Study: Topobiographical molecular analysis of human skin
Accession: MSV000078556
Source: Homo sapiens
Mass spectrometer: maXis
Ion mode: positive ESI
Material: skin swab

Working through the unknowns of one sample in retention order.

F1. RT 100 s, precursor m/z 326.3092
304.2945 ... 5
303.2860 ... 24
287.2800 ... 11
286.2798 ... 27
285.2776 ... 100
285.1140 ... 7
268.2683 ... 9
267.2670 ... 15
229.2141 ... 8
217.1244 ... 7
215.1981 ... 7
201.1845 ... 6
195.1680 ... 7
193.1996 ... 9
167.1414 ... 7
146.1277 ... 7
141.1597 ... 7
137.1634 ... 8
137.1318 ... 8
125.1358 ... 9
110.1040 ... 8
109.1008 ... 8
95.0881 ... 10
Tentative composition C20H40NO2+.
Annotated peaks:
  285.2776 C18H37O2+ (loss of C2H3N)
  267.2670 C18H35O+ (loss of C2H5NO)
  229.2141 C14H29O2+ (loss of C6H11N)
  215.1981 C13H27O2+
  201.1845 C12H25O2+
  167.1414 C11H19O+
  137.1318 C10H17+
  109.1008 C8H13+

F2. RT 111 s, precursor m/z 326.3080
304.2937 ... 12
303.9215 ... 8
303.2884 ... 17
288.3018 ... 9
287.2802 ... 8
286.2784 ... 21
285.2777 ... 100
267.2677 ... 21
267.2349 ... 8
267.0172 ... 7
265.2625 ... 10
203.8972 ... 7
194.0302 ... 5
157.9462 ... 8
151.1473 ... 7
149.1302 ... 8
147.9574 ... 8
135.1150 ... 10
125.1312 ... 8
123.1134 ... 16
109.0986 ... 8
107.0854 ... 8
Tentative composition C20H40NO2+.
Annotated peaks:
  285.2777 C18H37O2+ (loss of C2H3N)
  267.2677 C18H35O+ (loss of C2H5NO)
  151.1473 C11H19+
  149.1302 C11H17+
  135.1150 C10H15+
  125.1312 C9H17+
  107.0854 C8H11+

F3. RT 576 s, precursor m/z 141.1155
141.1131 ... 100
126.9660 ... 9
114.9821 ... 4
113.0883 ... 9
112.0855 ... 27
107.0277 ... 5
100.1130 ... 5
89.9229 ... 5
C6H13N4+; most likely C6H12N4 as [M+H]+. No structure assigned.

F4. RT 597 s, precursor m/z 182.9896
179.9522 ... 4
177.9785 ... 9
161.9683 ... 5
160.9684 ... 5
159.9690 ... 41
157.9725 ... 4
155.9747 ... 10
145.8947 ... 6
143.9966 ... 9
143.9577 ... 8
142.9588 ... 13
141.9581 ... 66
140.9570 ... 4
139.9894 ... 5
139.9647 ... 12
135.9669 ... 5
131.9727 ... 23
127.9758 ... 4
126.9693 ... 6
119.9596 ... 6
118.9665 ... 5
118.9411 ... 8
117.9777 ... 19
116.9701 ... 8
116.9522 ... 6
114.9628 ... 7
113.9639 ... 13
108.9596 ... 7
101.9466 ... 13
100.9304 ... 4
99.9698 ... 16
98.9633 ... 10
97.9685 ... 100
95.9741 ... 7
Reads as inorganic or metal-containing ion. This scan alone may not settle the call.

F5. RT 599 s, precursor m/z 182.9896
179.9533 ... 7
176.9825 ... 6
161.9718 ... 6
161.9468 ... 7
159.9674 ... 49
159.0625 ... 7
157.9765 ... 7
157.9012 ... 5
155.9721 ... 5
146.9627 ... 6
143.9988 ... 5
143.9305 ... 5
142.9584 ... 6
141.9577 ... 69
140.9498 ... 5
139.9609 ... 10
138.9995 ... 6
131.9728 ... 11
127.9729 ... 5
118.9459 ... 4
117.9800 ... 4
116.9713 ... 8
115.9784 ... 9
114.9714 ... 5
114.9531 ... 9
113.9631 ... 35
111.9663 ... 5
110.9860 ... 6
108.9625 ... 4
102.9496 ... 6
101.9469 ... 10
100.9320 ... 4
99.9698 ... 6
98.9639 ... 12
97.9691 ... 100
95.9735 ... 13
Reads as inorganic or metal-containing ion.
